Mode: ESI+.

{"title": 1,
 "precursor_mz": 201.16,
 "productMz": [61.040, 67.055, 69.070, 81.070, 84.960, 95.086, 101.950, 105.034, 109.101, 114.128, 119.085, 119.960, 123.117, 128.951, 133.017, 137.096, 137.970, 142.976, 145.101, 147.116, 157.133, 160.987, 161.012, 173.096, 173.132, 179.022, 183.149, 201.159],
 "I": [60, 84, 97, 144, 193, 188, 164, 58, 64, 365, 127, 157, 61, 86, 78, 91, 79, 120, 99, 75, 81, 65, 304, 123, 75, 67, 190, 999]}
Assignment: Low-mass fragments fit 157.133 C8H17N2O+, 123.117 C9H15+, 114.128 C7H16N+, 109.101 C8H13+, 95.086 C7H11+. It comes off at 2080 s.

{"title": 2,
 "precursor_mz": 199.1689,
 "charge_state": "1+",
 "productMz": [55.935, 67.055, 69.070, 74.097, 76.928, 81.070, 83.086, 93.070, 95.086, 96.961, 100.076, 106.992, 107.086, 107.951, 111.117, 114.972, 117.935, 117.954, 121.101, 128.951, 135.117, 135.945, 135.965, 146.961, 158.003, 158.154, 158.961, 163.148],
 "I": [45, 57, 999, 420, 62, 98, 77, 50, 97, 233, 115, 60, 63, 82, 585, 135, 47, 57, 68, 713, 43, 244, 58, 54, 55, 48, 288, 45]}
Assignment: Low-mass fragments fit 111.117 C8H15+, 95.086 C7H11+. It comes off at 2083 s.

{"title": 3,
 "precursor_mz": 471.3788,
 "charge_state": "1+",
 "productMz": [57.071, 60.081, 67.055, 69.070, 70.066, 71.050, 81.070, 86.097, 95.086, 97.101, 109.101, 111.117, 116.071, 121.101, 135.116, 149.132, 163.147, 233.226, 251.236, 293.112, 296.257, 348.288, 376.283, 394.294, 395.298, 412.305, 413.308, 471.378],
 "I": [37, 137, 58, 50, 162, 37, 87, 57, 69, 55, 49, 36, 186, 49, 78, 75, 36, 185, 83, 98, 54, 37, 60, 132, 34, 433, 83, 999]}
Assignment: Low-mass fragments fit 149.132 C11H17+, 135.116 C10H15+, 116.071 C5H10NO2+, 111.117 C8H15+, 109.101 C8H13+, 97.101 C7H13+, 95.086 C7H11+, 86.097 C5H12N+. It comes off at 2084 s.

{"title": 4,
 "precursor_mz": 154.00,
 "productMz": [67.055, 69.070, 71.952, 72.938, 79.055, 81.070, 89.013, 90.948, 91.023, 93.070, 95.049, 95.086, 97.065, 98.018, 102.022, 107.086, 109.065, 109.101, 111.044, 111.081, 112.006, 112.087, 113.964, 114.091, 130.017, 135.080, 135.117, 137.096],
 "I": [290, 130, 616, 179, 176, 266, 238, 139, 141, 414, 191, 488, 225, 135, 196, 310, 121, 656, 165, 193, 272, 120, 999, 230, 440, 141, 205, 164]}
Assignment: Not annotated. It comes off at 2085 s.

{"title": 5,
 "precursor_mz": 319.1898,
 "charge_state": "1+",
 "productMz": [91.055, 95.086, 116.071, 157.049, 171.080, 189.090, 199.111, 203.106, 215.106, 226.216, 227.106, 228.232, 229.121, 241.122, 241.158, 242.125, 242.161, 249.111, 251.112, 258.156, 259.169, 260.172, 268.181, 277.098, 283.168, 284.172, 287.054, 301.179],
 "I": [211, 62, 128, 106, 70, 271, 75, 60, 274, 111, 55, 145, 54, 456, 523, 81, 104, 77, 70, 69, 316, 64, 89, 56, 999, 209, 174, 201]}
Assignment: Low-mass fragments fit 171.080 C12H11O+, 157.049 C7H9O4+, 116.071 C5H10NO2+, 95.086 C7H11+, 91.055 C7H7+. It comes off at 2086 s.

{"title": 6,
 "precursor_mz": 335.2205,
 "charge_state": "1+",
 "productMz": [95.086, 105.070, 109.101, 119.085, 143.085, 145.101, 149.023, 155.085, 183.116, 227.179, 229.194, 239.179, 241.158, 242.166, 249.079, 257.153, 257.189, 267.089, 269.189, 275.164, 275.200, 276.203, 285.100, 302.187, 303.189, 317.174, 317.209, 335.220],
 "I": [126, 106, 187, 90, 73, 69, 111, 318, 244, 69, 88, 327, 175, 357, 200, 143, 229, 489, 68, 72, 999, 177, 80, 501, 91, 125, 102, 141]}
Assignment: Low-mass fragments fit 145.101 C11H13+, 143.085 C11H11+, 119.085 C9H11+, 109.101 C8H13+, 105.070 C8H9+, 95.086 C7H11+. It comes off at 2087 s.

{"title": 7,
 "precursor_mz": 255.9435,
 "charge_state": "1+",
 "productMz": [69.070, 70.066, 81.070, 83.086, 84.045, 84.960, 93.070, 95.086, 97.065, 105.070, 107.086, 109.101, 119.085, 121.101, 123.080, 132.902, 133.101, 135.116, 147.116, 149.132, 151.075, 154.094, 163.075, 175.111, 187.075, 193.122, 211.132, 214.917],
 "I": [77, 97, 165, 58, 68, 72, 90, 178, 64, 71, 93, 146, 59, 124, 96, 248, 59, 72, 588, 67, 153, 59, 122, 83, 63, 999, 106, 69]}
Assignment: Not annotated. It comes off at 2088 s.

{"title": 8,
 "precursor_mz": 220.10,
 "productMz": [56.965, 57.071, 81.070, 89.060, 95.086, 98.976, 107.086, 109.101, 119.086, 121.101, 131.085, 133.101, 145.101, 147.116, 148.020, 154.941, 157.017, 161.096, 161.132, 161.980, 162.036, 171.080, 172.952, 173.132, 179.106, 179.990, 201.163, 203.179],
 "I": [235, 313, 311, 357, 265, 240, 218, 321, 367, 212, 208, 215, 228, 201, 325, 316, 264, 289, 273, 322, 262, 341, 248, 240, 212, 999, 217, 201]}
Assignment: Low-mass fragments fit 173.132 C13H17+, 147.116 C11H15+, 145.101 C11H13+, 109.101 C8H13+, 95.086 C7H11+, 89.060 C4H9O2+. It comes off at 2090 s.

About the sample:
Organism: Aspergillus wentii
MS platform: Q Exactive
Data set: FAC-MS A terreus
Tags: FAC-MS
MassIVE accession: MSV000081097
